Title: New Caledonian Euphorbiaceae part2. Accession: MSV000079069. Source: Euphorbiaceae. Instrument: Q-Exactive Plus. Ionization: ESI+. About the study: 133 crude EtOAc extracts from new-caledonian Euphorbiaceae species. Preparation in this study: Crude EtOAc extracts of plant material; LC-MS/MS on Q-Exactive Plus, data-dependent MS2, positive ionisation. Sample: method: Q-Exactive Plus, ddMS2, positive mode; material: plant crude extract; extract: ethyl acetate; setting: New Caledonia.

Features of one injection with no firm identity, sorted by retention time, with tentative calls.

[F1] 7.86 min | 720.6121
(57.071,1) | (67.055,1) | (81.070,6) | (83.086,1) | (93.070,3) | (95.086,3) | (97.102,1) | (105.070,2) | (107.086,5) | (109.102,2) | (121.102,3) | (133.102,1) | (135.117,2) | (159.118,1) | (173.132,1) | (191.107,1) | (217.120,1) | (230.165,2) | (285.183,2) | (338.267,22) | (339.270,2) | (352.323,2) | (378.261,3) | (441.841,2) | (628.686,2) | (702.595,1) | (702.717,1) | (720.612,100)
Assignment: Fragments with one fitting formula: 107.086 C8H11+, 95.086 C7H11+, 81.070 C6H9+. No formula scored well. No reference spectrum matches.

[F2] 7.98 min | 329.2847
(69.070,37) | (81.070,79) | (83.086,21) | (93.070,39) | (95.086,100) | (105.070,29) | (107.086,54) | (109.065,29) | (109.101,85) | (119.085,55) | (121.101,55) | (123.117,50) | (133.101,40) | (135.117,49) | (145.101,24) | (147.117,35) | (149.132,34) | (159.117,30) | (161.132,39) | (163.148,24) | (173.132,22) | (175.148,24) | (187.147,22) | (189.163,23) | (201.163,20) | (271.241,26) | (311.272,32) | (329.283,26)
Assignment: Fragments with one fitting formula: 109.101 C8H13+, 95.086 C7H11+, 81.070 C6H9+. No formula scored well. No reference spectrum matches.

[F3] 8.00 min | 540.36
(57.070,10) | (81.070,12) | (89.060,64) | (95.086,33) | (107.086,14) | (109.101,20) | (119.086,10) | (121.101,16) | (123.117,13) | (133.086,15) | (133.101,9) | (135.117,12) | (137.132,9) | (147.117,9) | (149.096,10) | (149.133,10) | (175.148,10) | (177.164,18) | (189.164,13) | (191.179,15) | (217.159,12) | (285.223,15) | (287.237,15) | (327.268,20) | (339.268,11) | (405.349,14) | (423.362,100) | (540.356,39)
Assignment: Fragments with one fitting formula: 109.101 C8H13+, 95.086 C7H11+, 89.060 C4H9O2+. Often a marker: 89.060 (polyethylene glycol unit); isomers are possible. No formula scored well. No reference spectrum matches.

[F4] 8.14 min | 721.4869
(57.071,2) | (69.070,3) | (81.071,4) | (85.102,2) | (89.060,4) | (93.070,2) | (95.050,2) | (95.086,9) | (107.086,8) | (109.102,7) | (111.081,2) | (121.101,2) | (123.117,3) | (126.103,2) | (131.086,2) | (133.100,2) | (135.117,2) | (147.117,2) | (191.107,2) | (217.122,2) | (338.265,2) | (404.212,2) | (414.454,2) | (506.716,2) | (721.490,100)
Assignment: Fragments with one fitting formula: 109.102 C8H13+, 107.086 C8H11+, 95.086 C7H11+. No formula scored well. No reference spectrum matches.

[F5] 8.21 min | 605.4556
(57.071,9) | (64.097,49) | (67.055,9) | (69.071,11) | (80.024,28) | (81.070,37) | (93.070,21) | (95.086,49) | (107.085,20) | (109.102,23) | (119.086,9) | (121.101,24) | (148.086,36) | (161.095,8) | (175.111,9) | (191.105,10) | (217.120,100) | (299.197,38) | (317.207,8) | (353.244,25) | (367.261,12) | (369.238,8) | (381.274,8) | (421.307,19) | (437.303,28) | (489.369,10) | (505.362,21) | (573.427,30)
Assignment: Fragments with one fitting formula: 109.102 C8H13+, 95.086 C7H11+, 81.070 C6H9+. No formula scored well. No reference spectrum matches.

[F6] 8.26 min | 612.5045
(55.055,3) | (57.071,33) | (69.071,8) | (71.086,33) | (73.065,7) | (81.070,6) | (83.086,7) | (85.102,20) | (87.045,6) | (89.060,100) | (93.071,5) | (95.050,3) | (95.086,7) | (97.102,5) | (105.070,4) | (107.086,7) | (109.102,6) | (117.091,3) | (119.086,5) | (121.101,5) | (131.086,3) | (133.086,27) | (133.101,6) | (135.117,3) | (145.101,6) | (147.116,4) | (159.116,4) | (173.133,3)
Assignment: Fragments with one fitting formula: 133.086 C6H13O3+, 89.060 C4H9O2+, 71.086 C5H11+. Often a marker: 133.086 (polyethylene glycol unit), 89.060 (polyethylene glycol unit); isomers are possible. No formula scored well. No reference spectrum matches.

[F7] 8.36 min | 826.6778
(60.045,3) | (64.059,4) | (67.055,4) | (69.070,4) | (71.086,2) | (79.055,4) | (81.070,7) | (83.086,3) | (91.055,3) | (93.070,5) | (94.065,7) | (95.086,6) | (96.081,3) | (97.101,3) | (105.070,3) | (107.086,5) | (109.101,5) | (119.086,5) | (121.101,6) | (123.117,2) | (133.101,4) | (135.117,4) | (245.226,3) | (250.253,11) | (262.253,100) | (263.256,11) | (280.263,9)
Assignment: Fragments with one fitting formula: 95.086 C7H11+, 94.065 C6H8N+, 81.070 C6H9+. No formula scored well. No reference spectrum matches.

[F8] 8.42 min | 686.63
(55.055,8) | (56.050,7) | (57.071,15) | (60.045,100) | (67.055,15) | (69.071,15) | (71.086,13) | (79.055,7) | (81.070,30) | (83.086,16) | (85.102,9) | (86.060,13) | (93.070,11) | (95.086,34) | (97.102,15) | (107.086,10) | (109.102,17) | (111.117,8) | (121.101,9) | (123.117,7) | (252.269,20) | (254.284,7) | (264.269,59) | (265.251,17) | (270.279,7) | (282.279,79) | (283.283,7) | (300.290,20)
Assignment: Fragments with one fitting formula: 109.102 C8H13+, 95.086 C7H11+, 81.070 C6H9+. No formula scored well. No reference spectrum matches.

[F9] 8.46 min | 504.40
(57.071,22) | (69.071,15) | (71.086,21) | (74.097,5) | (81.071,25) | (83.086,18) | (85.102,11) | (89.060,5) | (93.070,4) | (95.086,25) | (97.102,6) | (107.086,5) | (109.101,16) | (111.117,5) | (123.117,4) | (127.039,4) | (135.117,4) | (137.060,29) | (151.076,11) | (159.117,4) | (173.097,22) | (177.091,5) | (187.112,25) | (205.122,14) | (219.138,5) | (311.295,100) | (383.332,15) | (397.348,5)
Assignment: Fragments with one fitting formula: 95.086 C7H11+, 83.086 C6H11+, 81.071 C6H9+. No formula scored well. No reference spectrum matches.

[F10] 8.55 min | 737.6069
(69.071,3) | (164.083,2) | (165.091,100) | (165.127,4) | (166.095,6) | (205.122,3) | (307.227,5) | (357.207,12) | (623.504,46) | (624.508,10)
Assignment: No formula scored well. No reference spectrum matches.

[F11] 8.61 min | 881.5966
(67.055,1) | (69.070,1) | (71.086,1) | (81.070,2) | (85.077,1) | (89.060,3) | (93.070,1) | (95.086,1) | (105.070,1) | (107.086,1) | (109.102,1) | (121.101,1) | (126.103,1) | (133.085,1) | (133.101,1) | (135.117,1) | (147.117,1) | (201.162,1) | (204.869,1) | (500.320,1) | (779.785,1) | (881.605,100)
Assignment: Fragments with one fitting formula: 89.060 C4H9O2+, 85.077 C4H9N2+, 81.070 C6H9+. Often a marker: 89.060 (polyethylene glycol unit); isomers are possible. No formula scored well. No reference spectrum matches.

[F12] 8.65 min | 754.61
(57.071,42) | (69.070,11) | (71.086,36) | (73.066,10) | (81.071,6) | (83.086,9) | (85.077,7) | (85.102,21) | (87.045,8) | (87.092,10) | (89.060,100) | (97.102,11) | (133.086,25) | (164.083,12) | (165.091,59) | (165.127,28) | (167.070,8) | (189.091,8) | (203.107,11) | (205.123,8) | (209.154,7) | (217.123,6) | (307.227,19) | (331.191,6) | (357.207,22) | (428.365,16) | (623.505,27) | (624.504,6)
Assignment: Fragments with one fitting formula: 165.127 C11H17O+, 89.060 C4H9O2+, 71.086 C5H11+. Often a marker: 89.060 (polyethylene glycol unit); isomers are possible. No formula scored well. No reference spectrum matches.

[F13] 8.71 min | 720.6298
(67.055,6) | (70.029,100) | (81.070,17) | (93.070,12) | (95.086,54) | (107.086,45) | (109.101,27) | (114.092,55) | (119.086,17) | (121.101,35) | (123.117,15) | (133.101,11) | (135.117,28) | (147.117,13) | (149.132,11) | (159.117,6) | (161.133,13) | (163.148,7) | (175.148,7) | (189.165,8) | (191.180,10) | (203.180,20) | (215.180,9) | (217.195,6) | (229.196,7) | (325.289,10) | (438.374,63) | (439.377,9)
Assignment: Fragments with one fitting formula: 114.092 C6H12NO+, 95.086 C7H11+, 70.029 C3H4NO+. No formula scored well. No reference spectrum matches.

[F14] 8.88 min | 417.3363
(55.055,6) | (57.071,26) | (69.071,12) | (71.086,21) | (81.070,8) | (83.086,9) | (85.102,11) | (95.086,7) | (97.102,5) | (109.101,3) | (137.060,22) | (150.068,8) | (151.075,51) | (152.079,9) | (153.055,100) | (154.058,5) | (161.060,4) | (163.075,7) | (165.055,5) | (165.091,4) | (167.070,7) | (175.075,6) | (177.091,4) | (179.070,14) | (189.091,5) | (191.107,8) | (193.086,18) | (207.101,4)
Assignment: Fragments with one fitting formula: 153.055 C8H9O3+, 71.086 C5H11+, 69.071 C5H9+. No formula scored well. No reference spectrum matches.

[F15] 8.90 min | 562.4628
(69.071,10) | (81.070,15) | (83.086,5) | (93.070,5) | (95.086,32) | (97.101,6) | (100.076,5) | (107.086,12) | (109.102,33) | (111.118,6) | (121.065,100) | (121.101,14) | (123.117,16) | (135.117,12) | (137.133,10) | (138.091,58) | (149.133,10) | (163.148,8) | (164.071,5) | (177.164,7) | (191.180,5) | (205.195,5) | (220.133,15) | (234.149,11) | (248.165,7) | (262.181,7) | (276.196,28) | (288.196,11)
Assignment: Fragments with one fitting formula: 138.091 C8H12NO+, 121.065 C8H9O+, 109.102 C8H13+. No formula scored well. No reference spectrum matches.

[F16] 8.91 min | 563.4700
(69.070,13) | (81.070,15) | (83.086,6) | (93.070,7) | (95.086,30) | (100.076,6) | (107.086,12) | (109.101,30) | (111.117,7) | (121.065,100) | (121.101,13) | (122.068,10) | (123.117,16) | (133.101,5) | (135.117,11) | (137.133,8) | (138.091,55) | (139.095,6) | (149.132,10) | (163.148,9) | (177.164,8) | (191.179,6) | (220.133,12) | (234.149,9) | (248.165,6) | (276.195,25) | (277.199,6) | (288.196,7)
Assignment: Fragments with one fitting formula: 138.091 C8H12NO+, 121.065 C8H9O+, 109.101 C8H13+. No formula scored well. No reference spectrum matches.

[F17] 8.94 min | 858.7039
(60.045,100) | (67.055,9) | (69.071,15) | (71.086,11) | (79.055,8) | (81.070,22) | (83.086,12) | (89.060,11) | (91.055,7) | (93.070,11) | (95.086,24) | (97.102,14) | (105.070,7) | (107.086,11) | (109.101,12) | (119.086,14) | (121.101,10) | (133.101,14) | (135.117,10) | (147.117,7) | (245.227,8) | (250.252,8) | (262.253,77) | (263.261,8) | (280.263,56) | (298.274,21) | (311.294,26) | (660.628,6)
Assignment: Fragments with one fitting formula: 95.086 C7H11+, 81.070 C6H9+, 69.071 C5H9+. No formula scored well. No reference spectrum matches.

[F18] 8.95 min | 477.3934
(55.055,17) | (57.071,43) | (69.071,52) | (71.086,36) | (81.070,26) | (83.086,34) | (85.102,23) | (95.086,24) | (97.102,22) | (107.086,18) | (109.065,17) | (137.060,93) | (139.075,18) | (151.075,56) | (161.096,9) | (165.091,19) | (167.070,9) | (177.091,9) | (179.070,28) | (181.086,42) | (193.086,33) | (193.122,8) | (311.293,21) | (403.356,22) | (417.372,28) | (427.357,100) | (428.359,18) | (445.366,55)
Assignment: Fragments with one fitting formula: 83.086 C6H11+, 71.086 C5H11+, 69.071 C5H9+. No formula scored well. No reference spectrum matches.

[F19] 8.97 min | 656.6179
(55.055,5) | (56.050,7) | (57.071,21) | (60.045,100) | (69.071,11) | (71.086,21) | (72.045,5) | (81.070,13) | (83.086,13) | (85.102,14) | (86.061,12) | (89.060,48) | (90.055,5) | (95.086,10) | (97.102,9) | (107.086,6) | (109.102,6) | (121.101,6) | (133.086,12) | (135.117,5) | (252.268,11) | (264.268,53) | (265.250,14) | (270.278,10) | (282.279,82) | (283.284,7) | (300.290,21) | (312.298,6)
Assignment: Fragments with one fitting formula: 89.060 C4H9O2+, 85.102 C6H13+, 71.086 C5H11+. Often a marker: 89.060 (polyethylene glycol unit); isomers are possible. No formula scored well. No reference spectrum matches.
